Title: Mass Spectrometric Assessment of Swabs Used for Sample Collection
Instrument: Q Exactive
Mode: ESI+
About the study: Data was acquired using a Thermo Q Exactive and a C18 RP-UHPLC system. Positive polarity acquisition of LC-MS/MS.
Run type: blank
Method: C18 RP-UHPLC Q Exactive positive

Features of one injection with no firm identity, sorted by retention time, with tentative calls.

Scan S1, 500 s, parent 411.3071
strong (>30%): 411.3090 [precursor]
medium (5-30%): 69.0703 [C5H9+] 81.0701 [C6H9+] 95.0857 [C7H11+]
weak (<5%): 57.0704 [C4H9+] 71.0859 [C5H11+] 83.0857 [C6H11+] 93.0698 [C7H9+] 97.1013 [C7H13+] 105.0699 [C8H9+] 107.0491 [C7H7O+] 107.0857 [C8H11+] 109.1013 [C8H13+] 119.0855 [C9H11+] 121.1012 [C9H13+] 133.1015 [C10H13+] 135.1168 [C10H15+] 145.1012 [C11H13+] 147.1173 [C11H15+] 157.1016 [C12H13+] 159.1168 [C12H15+] 393.3529
Annotation?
Tentative composition C22H44NaO5+. This ion alone may not settle the call.

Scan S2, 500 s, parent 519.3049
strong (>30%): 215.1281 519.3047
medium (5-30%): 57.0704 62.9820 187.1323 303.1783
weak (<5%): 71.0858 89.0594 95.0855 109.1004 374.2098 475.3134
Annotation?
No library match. No confident formula. By mass alone: 95.0855 C7H11+, 71.0858 C5H11+, 57.0704 C4H9+.

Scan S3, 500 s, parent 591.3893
strong (>30%): 411.3628 [C29H47O+]
medium (5-30%): 81.0701 [C6H9+] 89.0599 95.0857 [C7H11+] 309.2787 [C20H37O2+] 412.3669
weak (<5%): 71.0859 [C5H11+] 107.0492 [C7H7O+] 109.1015 [C8H13+] 157.1014 [C12H13+]
Identity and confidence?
Tentative composition C34H55O8+. A better scan would help confirm this.

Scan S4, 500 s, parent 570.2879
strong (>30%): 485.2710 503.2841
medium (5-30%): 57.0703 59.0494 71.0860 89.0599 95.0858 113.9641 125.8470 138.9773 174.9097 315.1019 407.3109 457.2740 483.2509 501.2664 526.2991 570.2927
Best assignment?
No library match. No confident formula. Precursor loses CO2 to 526.2991. By mass alone: 95.0858 C7H11+, 89.0599 C4H9O2+, 71.0860 C5H11+, 59.0494 C3H7O+, 57.0703 C4H9+. Often a marker: 89.0599 (polyethylene glycol unit); isomers are possible.

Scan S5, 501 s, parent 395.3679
strong (>30%): 81.0701 [C6H9+] 95.0856 [C7H11+] 133.1014 [C10H13+] 145.1014 [C11H13+] 147.1170 [C11H15+] 159.1171 [C12H15+] 395.3691 [precursor]
medium (5-30%): 57.0703 [C4H9+] 67.0546 [C5H7+] 69.0703 [C5H9+] 71.0858 [C5H11+] 83.0857 [C6H11+] 85.1015 [C6H13+] 93.0699 [C7H9+] 97.1014 [C7H13+] 105.0700 [C8H9+] 107.0857 [C8H11+] 109.1013 [C8H13+] 111.1170 [C8H15+] 121.1014 [C9H13+] 135.1171 [C10H15+] 173.1328 [C13H17+]
What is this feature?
Ion C29H47+, likely [M+H-2H2O]+ of C29H50O2; structure open. Class: Steroids and steroid derivatives. A better scan would help confirm this.

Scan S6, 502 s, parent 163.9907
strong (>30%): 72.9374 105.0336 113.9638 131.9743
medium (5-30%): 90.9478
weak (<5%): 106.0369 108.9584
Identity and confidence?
Likely inorganic or metal-containing ion.

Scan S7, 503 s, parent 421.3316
strong (>30%): 57.0703 [C4H9+] 71.0858 [C5H11+] 89.0598 133.0857 275.2739 [C20H35+]
medium (5-30%): 69.0702 [C5H9+] 73.0312 81.0701 [C6H9+] 85.1017 [C6H13+] 95.0855 [C7H11+] 97.1014 [C7H13+] 107.0856 [C8H11+] 109.1009 [C8H13+] 135.1167 [C10H15+] 159.1164 [C12H15+] 163.1494 177.1632 [C13H21+] 279.9457 345.2488 375.3256 [C25H43O2+]
What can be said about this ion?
Tentative composition C26H45O4+.

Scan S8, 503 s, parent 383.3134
strong (>30%): 383.3162 [precursor]
medium (5-30%): 57.0704 [C4H9+] 69.0702 [C5H9+] 71.0857 [C5H11+] 81.0699 [C6H9+] 83.0857 [C6H11+] 95.0857 [C7H11+] 107.0859 [C8H11+] 109.1014 [C8H13+] 119.0855 [C9H11+] 125.0603 [C7H9O2+] 127.1429 135.1167 [C10H15+] 147.1175 [C11H15+] 161.1316 [C12H17+] 176.9857
weak (<5%): 93.0701 [C7H9+] 111.1252 159.1172 [C12H15+]
Annotation?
Tentative composition C23H43O4+.

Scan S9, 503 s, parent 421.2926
strong (>30%): 421.2921 [precursor]
medium (5-30%): 57.0705 [C4H9+] 71.0859 [C5H11+] 89.0601 133.0862
weak (<5%): 69.0702 [C5H9+] 85.1011 [C6H13+] 93.0697 [C7H9+] 95.0855 [C7H11+] 109.1013 [C8H13+] 119.0855 [C9H11+] 135.1164 [C10H15+] 149.1328 [C11H17+] 259.2054 275.2733 [C20H35+] 311.8861 378.7971 403.3316
What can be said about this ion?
Tentative composition C23H42NaO5+.

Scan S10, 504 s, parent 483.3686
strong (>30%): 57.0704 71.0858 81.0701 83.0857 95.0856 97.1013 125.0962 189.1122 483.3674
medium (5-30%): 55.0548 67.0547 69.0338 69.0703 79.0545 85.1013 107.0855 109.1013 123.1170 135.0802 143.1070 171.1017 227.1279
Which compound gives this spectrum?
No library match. Ranked ion formulas (unconfirmed): C28H51O6+ 0.71. Top candidate: [M+H]+ of C28H50O6. Under C28H51O6+: main product ions: 227.1279 C12H19O4+, 189.1122 C9H17O4+, 171.1017 C9H15O3+, 143.1070 C8H15O2+, 135.0802 C9H11O+, 125.0962 C8H13O+, 123.1170 C9H15+, 109.1013 C8H13+, 107.0855 C8H11+, 97.1013 C7H13+, 95.0856 C7H11+, 85.1013 C6H13+, 83.0857 C6H11+, 81.0701 C6H9+, 79.0545 C6H7+, 71.0858 C5H11+, 69.0703 C5H9+, 69.0338 C4H5O+, 67.0547 C5H7+, 57.0704 C4H9+, 55.0548 C4H7+.

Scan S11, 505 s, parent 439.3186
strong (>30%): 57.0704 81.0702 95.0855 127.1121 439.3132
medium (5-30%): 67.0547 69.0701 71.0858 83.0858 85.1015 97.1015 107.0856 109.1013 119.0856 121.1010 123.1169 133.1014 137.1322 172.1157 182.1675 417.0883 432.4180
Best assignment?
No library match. Ranked ion formulas (unconfirmed): C29H43O3+ 0.85. Under C29H43O3+: fragments: 137.1322 C10H17+, 133.1014 C10H13+, 127.1121 C8H15O+, 123.1169 C9H15+, 121.1010 C9H13+, 119.0856 C9H11+, 109.1013 C8H13+, 107.0856 C8H11+, 97.1015 C7H13+, 95.0855 C7H11+, 85.1015 C6H13+, 83.0858 C6H11+, 81.0702 C6H9+, 71.0858 C5H11+, 69.0701 C5H9+, 67.0547 C5H7+, 57.0704 C4H9+.

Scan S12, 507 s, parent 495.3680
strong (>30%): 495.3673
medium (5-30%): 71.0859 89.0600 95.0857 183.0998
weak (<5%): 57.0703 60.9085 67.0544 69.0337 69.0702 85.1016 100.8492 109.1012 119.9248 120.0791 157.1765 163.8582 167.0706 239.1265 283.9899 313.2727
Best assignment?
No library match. No confident formula. By mass alone: 167.0706 C9H11O3+, 109.1012 C8H13+, 95.0857 C7H11+, 89.0600 C4H9O2+, 85.1016 C6H13+, 71.0859 C5H11+, 69.0702 C5H9+, 69.0337 C4H5O+, 67.0544 C5H7+, 57.0703 C4H9+. Often a marker: 89.0600 (polyethylene glycol unit); isomers are possible.

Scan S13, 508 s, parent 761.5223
strong (>30%): 125.0966 [C8H13O+] 189.1122 [C9H17O4+] 411.3620 [C29H47O+] 429.3720 [C29H49O2+]
medium (5-30%): 55.0548 [C4H7+] 57.0342 [C3H5O+] 59.0498 [C3H7O+] 67.0546 [C5H7+] 69.0702 [C5H9+] 81.0340 [C5H5O+] 81.0704 [C6H9+] 95.0858 [C7H11+] 97.1017 [C7H13+] 107.0862 [C8H11+] 109.0290 [C6H5O2+] 119.0860 [C9H11+] 127.0394 [C6H7O3+] 135.1175 [C10H15+] 297.1337 [C15H21O6+] 360.8676 412.3633 430.3749
What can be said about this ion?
Tentative composition C44H73O10+.

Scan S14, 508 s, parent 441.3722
strong (>30%): 95.0856 [C7H11+] 109.1013 [C8H13+] 423.3230 441.3725 [precursor]
medium (5-30%): 57.0703 [C4H9+] 69.0702 [C5H9+] 71.0858 [C5H11+] 81.0701 [C6H9+] 83.0857 [C6H11+] 97.1013 [C7H13+] 107.0855 [C8H11+] 121.1011 [C9H13+] 123.1168 [C9H15+] 133.1013 [C10H13+] 137.1329 [C10H17+] 147.1169 [C11H15+] 161.0966 [C11H13O+] 161.1329 [C12H17+] 175.1485 [C13H19+] 215.1803 [C16H23+] 221.1901 [C15H25O+] 424.3288
Best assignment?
The ion is C30H49O2+.
Candidates, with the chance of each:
  2,6-di-tert-butyl-4-methylphenol, Cc1cc(C(C)(C)C)c(O)c(C(C)(C)C)c1 as [2M+H]+, p=0.30
  CCCCCCCCCC(=O)OCC=C(C)C=CC=C(C)C=CC1=C(C)CCCC1(C)C as [M+H]+, p=0.10
  none of these, p=0.60

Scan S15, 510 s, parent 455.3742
strong (>30%): 55.0548 [C4H7+] 57.0704 [C4H9+] 71.0858 [C5H11+] 79.0544 [C6H7+] 81.0701 [C6H9+] 83.0857 [C6H11+] 85.1013 [C6H13+] 95.0855 [C7H11+] 97.1013 [C7H13+] 107.0855 [C8H11+] 125.0961 [C8H13O+] 455.3740 [precursor]
medium (5-30%): 67.0546 [C5H7+] 69.0702 [C5H9+] 109.1012 [C8H13+] 123.1167 [C9H15+] 137.1326 [C10H17+] 143.1067 [C8H15O2+] 199.1327 [C11H19O3+] 239.2368 [C16H31O+] 313.2749 [C19H37O3+] 447.3495
Annotation?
Tentative composition C27H51O5+. Class: Glycerolipids.
